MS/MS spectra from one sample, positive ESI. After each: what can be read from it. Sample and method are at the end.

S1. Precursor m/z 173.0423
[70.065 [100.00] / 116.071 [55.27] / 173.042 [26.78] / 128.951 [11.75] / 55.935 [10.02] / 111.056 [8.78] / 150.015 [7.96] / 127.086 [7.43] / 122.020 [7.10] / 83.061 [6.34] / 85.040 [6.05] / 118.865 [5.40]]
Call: No confident match or formula. tR 1.5 min.

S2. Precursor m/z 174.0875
[114.055 [100.00] "C5H8NO2+ loss of CH4N2O" / 70.065 [38.77] "C4H8N+" / 174.088 [26.05] "C6H12N3O3+ (precursor)" / 71.049 [7.70] "C4H7O+" / 60.056 [5.64] / 115.039 [3.45] / 68.050 [3.30]]
Call: Likely 2-oxoarginine, N=C(N)NCCCC(=O)C(=O)O (C6H11N3O3, [M+H]+). Class: Carboxylic acids and derivatives. (p = 0.70). tR 1.5 min.
Structure candidates for C6H11N3O3 [M+H]+, most likely first: 2-oxoarginine, N=C(N)NCCCC(=O)C(=O)O: 0.70; none of these: 0.30

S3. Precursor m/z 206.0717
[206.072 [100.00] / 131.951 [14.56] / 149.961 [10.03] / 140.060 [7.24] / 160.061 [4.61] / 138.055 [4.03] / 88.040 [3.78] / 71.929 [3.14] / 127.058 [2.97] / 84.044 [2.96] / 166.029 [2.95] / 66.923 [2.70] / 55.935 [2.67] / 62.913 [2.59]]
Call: Not annotated. tR 1.5 min.

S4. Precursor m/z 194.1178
[194.118 [100.00] "C11H16NO2+ (precursor)" / 135.044 [64.45] "C8H7O2+ loss of C3H9N" / 107.049 [20.46] "C7H7O+ loss of C4H9NO" / 58.066 [15.73] "C3H8N+" / 176.092 [6.11] / 102.056 [2.04] / 114.092 [1.32]]
Call: [M]+ of C11H16NO2; a weak lead is (4-carboxyphenyl)methyl-trimethylazanium, C[N+](C)(C)Cc1ccc(C(=O)O)cc1 or something close to it. (p = 0.52). tR 1.5 min.
Structure candidates for C11H16NO2 [M]+, most likely first: (4-carboxyphenyl)methyl-trimethylazanium, C[N+](C)(C)Cc1ccc(C(=O)O)cc1: 0.34; (3-carboxyphenyl)methyl-trimethylazanium, C[N+](C)(C)Cc1cccc(C(=O)O)c1: 0.06; none of these: 0.60

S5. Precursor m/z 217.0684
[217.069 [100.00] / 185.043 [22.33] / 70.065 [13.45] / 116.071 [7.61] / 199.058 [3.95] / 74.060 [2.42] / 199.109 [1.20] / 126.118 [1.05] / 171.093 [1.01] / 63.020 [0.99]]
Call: Neutral losses: H2O to 199.058, CH4O to 185.043. Low-mass fragments fit 74.060 C3H8NO+, 70.065 C4H8N+. Commonly read as 70.065 (proline immonium), though other structures fit. tR 1.5 min.

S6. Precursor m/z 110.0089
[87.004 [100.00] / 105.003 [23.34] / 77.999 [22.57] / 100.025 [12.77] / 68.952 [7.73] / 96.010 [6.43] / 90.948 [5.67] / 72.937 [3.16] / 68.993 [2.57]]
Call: Likely magnesium adduct ion: MgC3H4NO2+. (p = 0.67). tR 1.7 min.

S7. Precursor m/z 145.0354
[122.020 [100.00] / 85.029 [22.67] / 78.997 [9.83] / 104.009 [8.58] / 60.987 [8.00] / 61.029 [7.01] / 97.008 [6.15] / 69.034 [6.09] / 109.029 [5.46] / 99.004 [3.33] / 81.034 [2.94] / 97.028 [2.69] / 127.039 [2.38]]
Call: Low-mass fragments fit 85.029 C4H5O2+, 69.034 C4H5O+. tR 1.6 min.

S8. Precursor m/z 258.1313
[258.132 [100.00] "C10H21NNaO5+ (precursor)" / 171.063 [43.75] "C6H12NaO4+ loss of C4H9NO" / 155.068 [13.78] "C6H12NaO3+" / 217.069 [4.66] / 128.072 [4.11] "C6H10NO2+" / 82.065 [3.58] "C5H8N+" / 187.109 [3.27] / 212.093 [2.73] / 59.949 [2.43]]
Call: Ion formula probably C10H21NNaO5+. (p = 0.63). tR 1.6 min.

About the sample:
Listed for the study as a whole: Eurotium cristatum, Cladosporium tenuissimum, Penicillium sp., Penicillium oxalicum
Medium: tea-based medium
Treatment: EGCG bioconversion by fungus
Method: Q Exactive
Study: 15 fungal isolates bioconversion EGCG
Keywords: flavan-3-ol B-ring fission analogues, Fuzhuan brick tea, dark teas, solid-state fermentation system, fungi, inclusion complexation
